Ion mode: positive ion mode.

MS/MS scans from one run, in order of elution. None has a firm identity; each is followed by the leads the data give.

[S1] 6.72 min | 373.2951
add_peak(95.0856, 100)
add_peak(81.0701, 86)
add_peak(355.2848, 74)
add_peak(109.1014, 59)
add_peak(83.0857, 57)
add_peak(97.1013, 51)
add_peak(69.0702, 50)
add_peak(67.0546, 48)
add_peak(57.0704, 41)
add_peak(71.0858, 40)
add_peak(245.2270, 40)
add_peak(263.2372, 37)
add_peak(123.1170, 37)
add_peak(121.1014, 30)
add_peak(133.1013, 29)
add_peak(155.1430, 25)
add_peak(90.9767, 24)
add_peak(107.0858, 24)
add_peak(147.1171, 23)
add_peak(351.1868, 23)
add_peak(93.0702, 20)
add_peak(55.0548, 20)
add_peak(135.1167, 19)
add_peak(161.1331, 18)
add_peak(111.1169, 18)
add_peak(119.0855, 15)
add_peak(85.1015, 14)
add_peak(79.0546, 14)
Tentatively the lipid MG 18:1;O (C21H40O5, [M+H]+). (p = 0.56).
Fragment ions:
355.2848 = C21H39O4+ (loss of H2O)
263.2372 = C18H31O+
245.2270 = C18H29+
161.1331 = C12H17+
155.1430 = C10H19O+
147.1171 = C11H15+
135.1167 = C10H15+
133.1013 = C10H13+
123.1170 = C9H15+
121.1014 = C9H13+
119.0855 = C9H11+
111.1169 = C8H15+
109.1014 = C8H13+
107.0858 = C8H11+
97.1013 = C7H13+
95.0856 = C7H11+
93.0702 = C7H9+
85.1015 = C6H13+
83.0857 = C6H11+
81.0701 = C6H9+
79.0546 = C6H7+
71.0858 = C5H11+
69.0702 = C5H9+
67.0546 = C5H7+
57.0704 = C4H9+
55.0548 = C4H7+

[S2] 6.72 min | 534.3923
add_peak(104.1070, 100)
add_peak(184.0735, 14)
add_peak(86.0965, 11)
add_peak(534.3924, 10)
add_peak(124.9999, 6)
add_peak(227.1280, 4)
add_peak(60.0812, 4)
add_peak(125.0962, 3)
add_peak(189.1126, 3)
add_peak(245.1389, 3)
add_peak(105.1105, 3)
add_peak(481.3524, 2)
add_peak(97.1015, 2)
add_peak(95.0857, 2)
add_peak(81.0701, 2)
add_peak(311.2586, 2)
Probably LPC O-20:2, C28H56NO6P, as [M+H]+. (p = 0.83).
Fragment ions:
534.3924 = C28H57NO6P+ precursor
184.0735 = C5H15NO4P+
124.9999 = C2H6O4P+
104.1070 = C5H14NO+
86.0965 = C5H12N+
60.0812 = C3H10N+

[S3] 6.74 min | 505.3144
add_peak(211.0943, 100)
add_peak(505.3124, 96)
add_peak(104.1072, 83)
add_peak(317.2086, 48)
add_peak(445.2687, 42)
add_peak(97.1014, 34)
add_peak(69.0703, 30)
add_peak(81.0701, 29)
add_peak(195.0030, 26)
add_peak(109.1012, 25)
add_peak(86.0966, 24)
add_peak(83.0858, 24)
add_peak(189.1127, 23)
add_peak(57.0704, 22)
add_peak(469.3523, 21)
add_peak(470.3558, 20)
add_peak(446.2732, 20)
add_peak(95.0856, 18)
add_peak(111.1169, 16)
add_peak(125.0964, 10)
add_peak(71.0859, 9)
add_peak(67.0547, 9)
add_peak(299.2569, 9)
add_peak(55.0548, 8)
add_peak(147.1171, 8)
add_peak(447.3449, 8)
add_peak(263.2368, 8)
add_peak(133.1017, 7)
Low-mass fragments fit 147.1171 C11H15+, 133.1017 C10H13+, 125.0964 C8H13O+, 111.1169 C8H15+, 109.1012 C8H13+, 104.1072 C5H14NO+, 97.1014 C7H13+, 95.0856 C7H11+, 86.0966 C5H12N+, 83.0858 C6H11+, 81.0701 C6H9+, 71.0859 C5H11+, 69.0703 C5H9+, 67.0547 C5H7+, 57.0704 C4H9+, 55.0548 C4H7+.

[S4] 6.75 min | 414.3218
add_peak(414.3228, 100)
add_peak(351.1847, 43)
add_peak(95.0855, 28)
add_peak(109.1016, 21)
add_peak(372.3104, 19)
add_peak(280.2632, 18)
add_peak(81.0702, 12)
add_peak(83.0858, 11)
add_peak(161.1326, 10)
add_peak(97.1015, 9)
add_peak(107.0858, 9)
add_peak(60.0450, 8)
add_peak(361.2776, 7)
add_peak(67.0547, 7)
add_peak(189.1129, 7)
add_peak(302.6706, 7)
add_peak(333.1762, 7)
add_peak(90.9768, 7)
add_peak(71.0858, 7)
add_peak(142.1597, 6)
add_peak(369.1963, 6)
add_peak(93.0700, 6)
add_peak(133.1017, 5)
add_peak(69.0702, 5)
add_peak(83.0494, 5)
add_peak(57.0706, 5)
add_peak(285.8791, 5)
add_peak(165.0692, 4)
Tentative composition C23H44NO5+. (p = 0.53).
Fragment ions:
414.3228 = C23H44NO5+ precursor
372.3104 = C21H42NO4+ (loss of C2H2O)
280.2632 = C18H34NO+
189.1129 = C9H17O4+
165.0692 = C13H9+
161.1326 = C12H17+
142.1597 = C9H20N+
133.1017 = C10H13+
109.1016 = C8H13+
107.0858 = C8H11+
97.1015 = C7H13+
95.0855 = C7H11+
93.0700 = C7H9+
83.0858 = C6H11+
83.0494 = C5H7O+
81.0702 = C6H9+
71.0858 = C5H11+
69.0702 = C5H9+
67.0547 = C5H7+
60.0450 = C2H6NO+
57.0706 = C4H9+

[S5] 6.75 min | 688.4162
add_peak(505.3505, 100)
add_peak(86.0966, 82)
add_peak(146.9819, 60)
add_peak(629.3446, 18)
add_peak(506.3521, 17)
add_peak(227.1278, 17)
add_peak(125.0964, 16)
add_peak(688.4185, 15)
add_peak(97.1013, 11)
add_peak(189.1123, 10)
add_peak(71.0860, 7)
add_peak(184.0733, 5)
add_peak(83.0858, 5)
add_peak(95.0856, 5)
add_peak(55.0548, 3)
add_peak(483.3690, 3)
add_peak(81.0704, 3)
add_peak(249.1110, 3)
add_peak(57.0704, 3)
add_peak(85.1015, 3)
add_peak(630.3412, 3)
Probably PC 25:1;O2, C33H64NO10P, as [M+Na]+. (p = 0.88).
Fragment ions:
688.4185 = C33H64NNaO10P+ precursor
629.3446 = C30H55NaO10P+ (loss of C3H9N)
227.1278 = C12H19O4+
189.1123 = C9H17O4+
146.9819 = C2H5NaO4P+
125.0964 = C8H13O+
97.1013 = C7H13+
95.0856 = C7H11+
86.0966 = C5H12N+
83.0858 = C6H11+
71.0860 = C5H11+

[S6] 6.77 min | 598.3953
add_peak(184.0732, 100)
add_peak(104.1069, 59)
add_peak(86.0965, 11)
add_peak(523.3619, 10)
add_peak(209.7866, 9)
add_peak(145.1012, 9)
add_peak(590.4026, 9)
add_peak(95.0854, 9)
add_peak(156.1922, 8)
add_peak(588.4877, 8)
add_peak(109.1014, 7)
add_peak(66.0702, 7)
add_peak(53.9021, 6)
Mass differences fit C2H5NO2 to 523.3619. Low-mass fragments fit 145.1012 C11H13+, 109.1014 C8H13+, 104.1069 C5H14NO+, 95.0854 C7H11+, 86.0965 C5H12N+.

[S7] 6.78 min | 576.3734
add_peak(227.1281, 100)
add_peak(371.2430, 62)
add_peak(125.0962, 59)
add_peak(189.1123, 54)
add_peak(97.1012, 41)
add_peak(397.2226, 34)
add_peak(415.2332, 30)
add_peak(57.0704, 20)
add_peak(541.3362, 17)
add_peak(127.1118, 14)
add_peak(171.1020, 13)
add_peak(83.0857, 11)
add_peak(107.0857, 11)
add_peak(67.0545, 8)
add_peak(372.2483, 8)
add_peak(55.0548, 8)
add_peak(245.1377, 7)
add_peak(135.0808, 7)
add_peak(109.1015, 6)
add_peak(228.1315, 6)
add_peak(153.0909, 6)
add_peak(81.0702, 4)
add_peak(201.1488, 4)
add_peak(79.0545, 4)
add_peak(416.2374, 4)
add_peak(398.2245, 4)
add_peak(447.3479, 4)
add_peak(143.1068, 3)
Tentative composition C29H54NO10+.
Fragment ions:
541.3362 = C29H49O9+ (loss of H2O + NH3)
415.2332 = C21H35O8+
371.2430 = C20H35O6+
245.1377 = C12H21O5+
227.1281 = C12H19O4+
201.1488 = C11H21O3+
189.1123 = C9H17O4+
171.1020 = C9H15O3+
153.0909 = C9H13O2+
135.0808 = C9H11O+
127.1118 = C8H15O+
125.0962 = C8H13O+
109.1015 = C8H13+
107.0857 = C8H11+
97.1012 = C7H13+
83.0857 = C6H11+
81.0702 = C6H9+
67.0545 = C5H7+
57.0704 = C4H9+
55.0548 = C4H7+

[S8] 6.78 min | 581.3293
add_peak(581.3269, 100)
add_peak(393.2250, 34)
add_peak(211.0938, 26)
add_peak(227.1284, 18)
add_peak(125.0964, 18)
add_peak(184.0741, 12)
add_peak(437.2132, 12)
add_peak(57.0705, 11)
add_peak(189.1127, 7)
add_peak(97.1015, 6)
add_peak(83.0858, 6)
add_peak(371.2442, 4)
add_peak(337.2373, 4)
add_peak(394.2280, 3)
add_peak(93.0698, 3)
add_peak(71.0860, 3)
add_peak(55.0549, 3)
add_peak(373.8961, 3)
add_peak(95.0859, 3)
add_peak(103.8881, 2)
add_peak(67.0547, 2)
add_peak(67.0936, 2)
Low-mass fragments fit 125.0964 C8H13O+, 97.1015 C7H13+, 95.0859 C7H11+, 93.0698 C7H9+, 83.0858 C6H11+, 71.0860 C5H11+, 67.0547 C5H7+, 57.0705 C4H9+, 55.0549 C4H7+.

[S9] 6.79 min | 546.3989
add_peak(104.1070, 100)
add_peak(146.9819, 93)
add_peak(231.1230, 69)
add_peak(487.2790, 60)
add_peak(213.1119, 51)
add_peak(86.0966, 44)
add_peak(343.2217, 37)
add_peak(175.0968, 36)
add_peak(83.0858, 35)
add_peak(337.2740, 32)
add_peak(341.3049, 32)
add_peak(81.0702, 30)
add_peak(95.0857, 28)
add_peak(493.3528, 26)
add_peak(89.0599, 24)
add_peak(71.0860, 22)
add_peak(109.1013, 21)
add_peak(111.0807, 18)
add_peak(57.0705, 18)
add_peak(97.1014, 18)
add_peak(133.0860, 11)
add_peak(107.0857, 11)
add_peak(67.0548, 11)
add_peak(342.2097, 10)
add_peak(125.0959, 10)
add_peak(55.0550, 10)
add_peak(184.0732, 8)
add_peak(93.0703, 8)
Tentative composition C29H56NO8+. This scan alone may not settle the call. (p = 0.79).
Fragment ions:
493.3528 = C29H49O6+ (loss of 2 H2O + NH3)
341.3049 = C21H41O3+
337.2740 = C21H37O3+
231.1230 = C11H19O5+
213.1119 = C11H17O4+
175.0968 = C8H15O4+
125.0959 = C8H13O+
111.0807 = C7H11O+
109.1013 = C8H13+
107.0857 = C8H11+
97.1014 = C7H13+
95.0857 = C7H11+
93.0703 = C7H9+
83.0858 = C6H11+
81.0702 = C6H9+
71.0860 = C5H11+
67.0548 = C5H7+
57.0705 = C4H9+
55.0550 = C4H7+

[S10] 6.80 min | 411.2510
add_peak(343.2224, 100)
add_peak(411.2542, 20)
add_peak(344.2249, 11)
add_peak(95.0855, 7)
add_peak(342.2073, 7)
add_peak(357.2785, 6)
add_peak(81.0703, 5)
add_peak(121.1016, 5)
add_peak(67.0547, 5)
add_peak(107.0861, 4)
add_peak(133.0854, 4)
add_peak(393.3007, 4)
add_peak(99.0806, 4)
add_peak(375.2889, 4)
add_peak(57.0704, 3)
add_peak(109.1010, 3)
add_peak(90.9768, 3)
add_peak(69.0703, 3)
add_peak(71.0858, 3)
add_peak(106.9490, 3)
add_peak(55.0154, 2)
Tentative composition C24H36NaO4+. This ion alone may not settle the call.

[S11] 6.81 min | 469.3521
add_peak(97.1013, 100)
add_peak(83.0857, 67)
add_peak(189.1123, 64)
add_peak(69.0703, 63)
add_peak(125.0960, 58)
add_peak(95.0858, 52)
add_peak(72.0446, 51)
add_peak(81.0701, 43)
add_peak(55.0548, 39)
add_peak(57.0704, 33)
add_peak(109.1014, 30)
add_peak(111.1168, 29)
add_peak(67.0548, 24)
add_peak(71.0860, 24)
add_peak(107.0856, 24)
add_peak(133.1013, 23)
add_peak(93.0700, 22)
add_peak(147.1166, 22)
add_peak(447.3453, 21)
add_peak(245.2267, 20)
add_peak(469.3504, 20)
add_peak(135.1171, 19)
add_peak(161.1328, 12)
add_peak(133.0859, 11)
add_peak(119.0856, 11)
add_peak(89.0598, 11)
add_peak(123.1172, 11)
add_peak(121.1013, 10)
Low-mass fragments fit 161.1328 C12H17+, 147.1166 C11H15+, 135.1171 C10H15+, 133.1013 C10H13+, 123.1172 C9H15+, 121.1013 C9H13+, 119.0856 C9H11+, 111.1168 C8H15+, 109.1014 C8H13+, 107.0856 C8H11+, 97.1013 C7H13+, 95.0858 C7H11+, 93.0700 C7H9+, 89.0598 C4H9O2+, 83.0857 C6H11+, 81.0701 C6H9+, 72.0446 C3H6NO+, 71.0860 C5H11+, 69.0703 C5H9+, 67.0548 C5H7+, 57.0704 C4H9+, 55.0548 C4H7+.

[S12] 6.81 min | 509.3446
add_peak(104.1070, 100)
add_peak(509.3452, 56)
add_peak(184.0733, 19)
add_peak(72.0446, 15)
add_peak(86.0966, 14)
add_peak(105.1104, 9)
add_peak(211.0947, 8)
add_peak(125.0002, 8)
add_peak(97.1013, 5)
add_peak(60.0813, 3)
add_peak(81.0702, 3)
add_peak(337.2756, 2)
Low-mass fragments fit 104.1070 C5H14NO+, 86.0966 C5H12N+, 72.0446 C3H6NO+.

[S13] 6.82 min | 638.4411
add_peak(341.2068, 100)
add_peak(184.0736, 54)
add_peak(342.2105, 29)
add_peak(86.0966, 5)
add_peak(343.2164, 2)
Composition C32H65NO9P+; not identified further.

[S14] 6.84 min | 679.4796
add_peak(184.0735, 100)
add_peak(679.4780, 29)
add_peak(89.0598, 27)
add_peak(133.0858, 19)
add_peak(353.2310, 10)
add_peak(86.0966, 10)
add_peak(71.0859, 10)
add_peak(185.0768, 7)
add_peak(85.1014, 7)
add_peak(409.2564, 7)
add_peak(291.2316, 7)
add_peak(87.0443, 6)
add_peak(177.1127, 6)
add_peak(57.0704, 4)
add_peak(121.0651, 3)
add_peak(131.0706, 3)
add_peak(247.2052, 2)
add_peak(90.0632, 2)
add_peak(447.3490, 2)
Low-mass fragments fit 89.0598 C4H9O2+, 87.0443 C4H7O2+, 86.0966 C5H12N+, 85.1014 C6H13+, 71.0859 C5H11+.

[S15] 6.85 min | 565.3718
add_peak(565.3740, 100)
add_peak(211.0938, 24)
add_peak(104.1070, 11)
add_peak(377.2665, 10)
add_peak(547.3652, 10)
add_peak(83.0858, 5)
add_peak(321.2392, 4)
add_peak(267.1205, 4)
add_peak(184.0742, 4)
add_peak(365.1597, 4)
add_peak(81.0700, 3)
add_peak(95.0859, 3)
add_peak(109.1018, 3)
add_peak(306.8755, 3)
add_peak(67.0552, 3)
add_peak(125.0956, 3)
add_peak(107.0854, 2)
Tentative composition C30H54NaO8+.
Fragment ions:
565.3740 = C30H54NaO8+ precursor
377.2665 = C21H38NaO4+
321.2392 = C18H34NaO3+
267.1205 = C12H20NaO5+
211.0938 = C9H16NaO4+
125.0956 = C8H13O+
109.1018 = C8H13+
107.0854 = C8H11+
95.0859 = C7H11+
83.0858 = C6H11+
81.0700 = C6H9+
67.0552 = C5H7+
